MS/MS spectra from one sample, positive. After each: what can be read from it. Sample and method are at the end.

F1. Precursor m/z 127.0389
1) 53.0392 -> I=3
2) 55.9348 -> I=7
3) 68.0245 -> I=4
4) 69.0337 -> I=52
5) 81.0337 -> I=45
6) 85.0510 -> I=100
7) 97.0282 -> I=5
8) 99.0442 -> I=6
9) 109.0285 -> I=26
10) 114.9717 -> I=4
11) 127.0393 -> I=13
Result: The ion is C6H7O3+.
Peak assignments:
127.0393 precursor
109.0285 C6H5O2+ (H2O lost)
99.0442 C5H7O2+ (CO lost)
97.0282 C5H5O2+ (CH2O lost)
81.0337 C5H5O+ (CH2O2 lost)
69.0337 C4H5O+ (C2H2O2 lost)

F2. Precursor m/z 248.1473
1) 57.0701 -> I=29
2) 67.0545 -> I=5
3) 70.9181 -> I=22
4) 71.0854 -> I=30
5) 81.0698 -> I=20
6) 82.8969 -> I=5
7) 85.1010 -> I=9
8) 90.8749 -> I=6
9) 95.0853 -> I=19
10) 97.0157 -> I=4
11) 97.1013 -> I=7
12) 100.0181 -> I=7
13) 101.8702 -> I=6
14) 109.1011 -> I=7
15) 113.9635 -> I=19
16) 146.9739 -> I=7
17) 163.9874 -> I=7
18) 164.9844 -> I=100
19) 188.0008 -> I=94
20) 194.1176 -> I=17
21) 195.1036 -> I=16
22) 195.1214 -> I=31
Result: Small ions: 109.1011 C8H13+, 97.1013 C7H13+, 95.0853 C7H11+, 85.1010 C6H13+, 81.0698 C6H9+, 71.0854 C5H11+, 67.0545 C5H7+, 57.0701 C4H9+. Formula: undetermined. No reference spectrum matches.

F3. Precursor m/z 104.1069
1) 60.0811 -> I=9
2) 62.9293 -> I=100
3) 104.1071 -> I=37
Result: The ion is C5H14NO+. Much of the strong signal is not assigned to this ion.

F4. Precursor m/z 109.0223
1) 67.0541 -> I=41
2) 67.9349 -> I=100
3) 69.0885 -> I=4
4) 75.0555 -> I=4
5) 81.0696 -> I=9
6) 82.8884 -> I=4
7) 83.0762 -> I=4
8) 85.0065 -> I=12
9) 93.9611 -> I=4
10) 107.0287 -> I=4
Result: Formula: undetermined. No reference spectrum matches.

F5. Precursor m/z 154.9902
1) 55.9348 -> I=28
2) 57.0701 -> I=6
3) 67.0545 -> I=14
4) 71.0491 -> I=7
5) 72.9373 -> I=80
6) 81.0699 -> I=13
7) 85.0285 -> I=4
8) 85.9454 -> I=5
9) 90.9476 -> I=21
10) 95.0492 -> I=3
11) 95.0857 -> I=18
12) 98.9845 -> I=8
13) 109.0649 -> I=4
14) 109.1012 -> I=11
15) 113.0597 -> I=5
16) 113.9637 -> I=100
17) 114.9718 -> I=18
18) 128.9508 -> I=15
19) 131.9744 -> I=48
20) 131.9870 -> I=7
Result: Likely inorganic or metal-containing ion.

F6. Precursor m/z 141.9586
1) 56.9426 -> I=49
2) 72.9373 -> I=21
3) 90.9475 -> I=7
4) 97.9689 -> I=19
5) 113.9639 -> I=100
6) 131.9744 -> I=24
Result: Likely inorganic or metal-containing ion.

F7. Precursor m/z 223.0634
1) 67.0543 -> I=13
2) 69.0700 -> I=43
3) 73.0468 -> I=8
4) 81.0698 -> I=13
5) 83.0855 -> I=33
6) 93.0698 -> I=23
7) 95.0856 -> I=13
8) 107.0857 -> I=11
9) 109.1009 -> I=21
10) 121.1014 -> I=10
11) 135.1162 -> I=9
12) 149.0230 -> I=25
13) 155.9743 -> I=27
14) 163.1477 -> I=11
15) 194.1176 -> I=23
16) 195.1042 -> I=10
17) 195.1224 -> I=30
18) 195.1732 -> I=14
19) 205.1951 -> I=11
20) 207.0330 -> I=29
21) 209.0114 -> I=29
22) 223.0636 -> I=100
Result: Small ions: 107.0857 C8H11+, 95.0856 C7H11+, 93.0698 C7H9+, 83.0855 C6H11+, 81.0698 C6H9+, 69.0700 C5H9+, 67.0543 C5H7+. Formula: undetermined. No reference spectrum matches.

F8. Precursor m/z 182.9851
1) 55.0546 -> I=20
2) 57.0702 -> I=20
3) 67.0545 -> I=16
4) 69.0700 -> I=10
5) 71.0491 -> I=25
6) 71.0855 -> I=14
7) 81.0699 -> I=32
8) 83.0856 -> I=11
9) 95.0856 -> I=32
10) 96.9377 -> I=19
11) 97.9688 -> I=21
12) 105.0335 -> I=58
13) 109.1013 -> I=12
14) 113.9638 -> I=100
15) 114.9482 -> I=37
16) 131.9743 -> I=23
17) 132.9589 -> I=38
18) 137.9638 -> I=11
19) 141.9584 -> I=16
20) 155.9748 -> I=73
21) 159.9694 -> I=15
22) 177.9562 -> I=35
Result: Likely inorganic or metal-containing ion.

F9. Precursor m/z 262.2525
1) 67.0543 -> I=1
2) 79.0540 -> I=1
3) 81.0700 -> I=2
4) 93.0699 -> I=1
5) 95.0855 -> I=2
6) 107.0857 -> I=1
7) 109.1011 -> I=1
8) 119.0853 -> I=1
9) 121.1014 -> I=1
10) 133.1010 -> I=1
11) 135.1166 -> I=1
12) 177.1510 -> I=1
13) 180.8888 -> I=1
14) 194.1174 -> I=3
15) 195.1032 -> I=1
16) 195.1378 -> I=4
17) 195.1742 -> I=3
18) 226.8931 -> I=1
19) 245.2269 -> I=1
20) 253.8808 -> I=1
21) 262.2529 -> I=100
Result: Tentative composition C18H32N+.
Peak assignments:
262.2529 precursor
245.2269 C18H29+ (NH3 lost)
177.1510 C12H19N+•
135.1166 C10H15+ (C8H17N lost)
133.1010 C10H13+ (C8H19N lost)
121.1014 C9H13+ (C9H19N lost)
119.0853 C9H11+ (C9H21N lost)
109.1011 C8H13+ (C10H19N lost)
107.0857 C8H11+ (C10H21N lost)
95.0855 C7H11+ (C11H21N lost)
93.0699 C7H9+ (C11H23N lost)
81.0700 C6H9+ (C12H23N lost)
79.0540 C6H7+ (C12H25N lost)
67.0543 C5H7+ (C13H25N lost)
Chance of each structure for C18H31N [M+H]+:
CC12CCCC1C1CCC3NCCCC3(C)C1CC2 0.13
CC12CCC3C(CCC4CCCCC43C)C1CCN2 0.04
CC12CCC3C(CCC4CCCCC43C)C1CNC2 0.03
none of these 0.80

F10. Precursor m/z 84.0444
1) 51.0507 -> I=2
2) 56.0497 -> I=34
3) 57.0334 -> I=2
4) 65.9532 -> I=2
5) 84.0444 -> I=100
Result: C4H6NO+; most likely C4H5NO as [M+H]+. No structure assigned.
Peak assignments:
84.0444 precursor
57.0334 C3H5O+ (HCN lost)
56.0497 C3H6N+ (CO lost)

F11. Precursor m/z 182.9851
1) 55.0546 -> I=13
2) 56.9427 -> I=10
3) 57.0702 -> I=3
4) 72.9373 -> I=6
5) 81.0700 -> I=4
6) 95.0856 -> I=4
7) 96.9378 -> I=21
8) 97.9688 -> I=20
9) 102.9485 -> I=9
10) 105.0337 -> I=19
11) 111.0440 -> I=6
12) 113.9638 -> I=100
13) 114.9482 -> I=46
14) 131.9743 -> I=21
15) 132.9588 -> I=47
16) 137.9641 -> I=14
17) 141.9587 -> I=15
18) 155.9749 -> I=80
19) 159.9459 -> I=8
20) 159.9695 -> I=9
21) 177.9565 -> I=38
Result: Likely inorganic or metal-containing ion.

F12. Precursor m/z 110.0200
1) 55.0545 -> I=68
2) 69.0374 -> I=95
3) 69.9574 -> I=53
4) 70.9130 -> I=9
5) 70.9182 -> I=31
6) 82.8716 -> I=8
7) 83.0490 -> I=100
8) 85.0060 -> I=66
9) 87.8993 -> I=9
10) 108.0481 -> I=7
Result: Formula: undetermined. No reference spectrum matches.

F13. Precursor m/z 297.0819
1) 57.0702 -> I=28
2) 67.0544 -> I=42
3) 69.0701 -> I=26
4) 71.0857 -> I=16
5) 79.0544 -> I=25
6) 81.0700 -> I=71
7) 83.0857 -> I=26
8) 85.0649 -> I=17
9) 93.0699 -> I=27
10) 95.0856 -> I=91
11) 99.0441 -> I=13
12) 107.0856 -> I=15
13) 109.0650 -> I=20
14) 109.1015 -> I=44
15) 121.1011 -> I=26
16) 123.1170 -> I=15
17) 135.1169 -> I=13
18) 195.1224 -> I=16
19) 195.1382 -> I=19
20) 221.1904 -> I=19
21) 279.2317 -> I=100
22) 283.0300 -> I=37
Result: Small ions: 99.0441 C5H7O2+, 95.0856 C7H11+, 93.0699 C7H9+, 85.0649 C5H9O+, 83.0857 C6H11+, 81.0700 C6H9+, 79.0544 C6H7+, 71.0857 C5H11+, 69.0701 C5H9+, 67.0544 C5H7+, 57.0702 C4H9+. Formula: undetermined. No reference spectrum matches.

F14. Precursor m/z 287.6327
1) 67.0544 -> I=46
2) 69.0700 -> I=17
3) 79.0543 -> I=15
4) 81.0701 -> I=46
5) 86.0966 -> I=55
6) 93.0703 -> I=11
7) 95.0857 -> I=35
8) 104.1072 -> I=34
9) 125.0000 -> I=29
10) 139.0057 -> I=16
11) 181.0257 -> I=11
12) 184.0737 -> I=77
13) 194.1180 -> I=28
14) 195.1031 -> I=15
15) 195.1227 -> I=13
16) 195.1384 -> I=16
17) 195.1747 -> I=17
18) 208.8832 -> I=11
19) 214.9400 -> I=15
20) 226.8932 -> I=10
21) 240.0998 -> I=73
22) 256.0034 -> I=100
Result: Small ions: 86.0966 C5H12N+, 81.0701 C6H9+, 79.0543 C6H7+, 69.0700 C5H9+, 67.0544 C5H7+. Formula: undetermined. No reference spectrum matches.

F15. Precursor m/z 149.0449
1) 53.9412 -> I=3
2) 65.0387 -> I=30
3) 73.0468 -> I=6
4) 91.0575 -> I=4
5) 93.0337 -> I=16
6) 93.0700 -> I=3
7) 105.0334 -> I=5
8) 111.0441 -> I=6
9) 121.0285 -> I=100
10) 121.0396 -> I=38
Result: Small ions: 111.0441 C6H7O2+. Formula: undetermined. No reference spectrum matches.

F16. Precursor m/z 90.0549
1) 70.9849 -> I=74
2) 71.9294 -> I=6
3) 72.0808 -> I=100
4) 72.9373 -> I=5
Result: The ion is C3H8NO2+. Much of the strong signal is not assigned to this ion.

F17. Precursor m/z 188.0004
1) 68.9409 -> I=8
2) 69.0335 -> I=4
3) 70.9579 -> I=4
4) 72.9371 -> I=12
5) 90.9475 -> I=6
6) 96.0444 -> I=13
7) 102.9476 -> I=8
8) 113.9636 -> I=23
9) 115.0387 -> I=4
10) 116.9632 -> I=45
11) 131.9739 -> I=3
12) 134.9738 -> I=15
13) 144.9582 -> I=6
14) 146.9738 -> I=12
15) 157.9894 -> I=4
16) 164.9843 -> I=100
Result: Likely inorganic or metal-containing ion.

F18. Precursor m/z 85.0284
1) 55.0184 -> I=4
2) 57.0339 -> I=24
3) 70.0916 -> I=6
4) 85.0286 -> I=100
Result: C4H5O2+; most likely C4H4O2 as [M+H]+. No structure assigned.
Peak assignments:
85.0286 precursor
57.0339 C3H5O+ (CO lost)
55.0184 C3H3O+ (CH2O lost)
Chance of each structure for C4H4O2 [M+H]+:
2(5H)-Furanone, O=C1C=CCO1 0.41
2-oxabicyclo[1.1.1]pentan-4-one, O=C1C2CC1O2 0.22
none of these 0.37

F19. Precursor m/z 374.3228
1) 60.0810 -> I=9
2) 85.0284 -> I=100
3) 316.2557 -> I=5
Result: Small ions: 85.0284 C4H5O2+, 60.0810 C3H10N+. Formula: undetermined. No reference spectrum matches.

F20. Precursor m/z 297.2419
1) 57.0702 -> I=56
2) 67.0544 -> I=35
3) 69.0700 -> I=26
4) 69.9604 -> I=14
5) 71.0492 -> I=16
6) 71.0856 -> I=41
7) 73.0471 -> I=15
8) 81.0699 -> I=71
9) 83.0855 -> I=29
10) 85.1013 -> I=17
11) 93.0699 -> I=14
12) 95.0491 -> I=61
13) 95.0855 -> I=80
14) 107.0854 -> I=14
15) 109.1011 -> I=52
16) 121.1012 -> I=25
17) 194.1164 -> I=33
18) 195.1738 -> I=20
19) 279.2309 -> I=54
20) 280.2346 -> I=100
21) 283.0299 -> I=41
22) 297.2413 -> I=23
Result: The ion is C18H33O3+.
Peak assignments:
297.2413 precursor
279.2309 C18H31O2+ (H2O lost)
195.1738 C13H23O+ (C5H10O2 lost)
121.1012 C9H13+ (C9H20O3 lost)
109.1011 C8H13+ (C10H20O3 lost)
107.0854 C8H11+ (C10H22O3 lost)
95.0855 C7H11+
95.0491 C6H7O+
93.0699 C7H9+
85.1013 C6H13+
83.0855 C6H11+
81.0699 C6H9+
71.0856 C5H11+
71.0492 C4H7O+
69.0700 C5H9+
67.0544 C5H7+
57.0702 C4H9+

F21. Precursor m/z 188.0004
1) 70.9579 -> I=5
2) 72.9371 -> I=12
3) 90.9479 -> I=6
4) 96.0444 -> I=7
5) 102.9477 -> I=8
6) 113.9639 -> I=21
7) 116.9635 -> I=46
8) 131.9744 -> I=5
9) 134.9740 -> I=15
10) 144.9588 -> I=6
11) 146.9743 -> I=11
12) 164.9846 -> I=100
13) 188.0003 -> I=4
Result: Likely inorganic or metal-containing ion.

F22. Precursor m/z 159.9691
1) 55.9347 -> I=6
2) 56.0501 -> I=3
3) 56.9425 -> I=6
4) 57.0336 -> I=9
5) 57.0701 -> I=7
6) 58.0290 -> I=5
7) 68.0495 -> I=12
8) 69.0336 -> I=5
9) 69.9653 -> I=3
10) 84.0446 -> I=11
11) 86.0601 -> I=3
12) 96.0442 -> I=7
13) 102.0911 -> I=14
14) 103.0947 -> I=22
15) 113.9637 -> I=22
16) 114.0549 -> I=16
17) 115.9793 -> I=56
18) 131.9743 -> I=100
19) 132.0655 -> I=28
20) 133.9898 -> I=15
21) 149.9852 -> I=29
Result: Probably not a sample metabolite as such: iron adduct ion, FeC3H6NO3+.
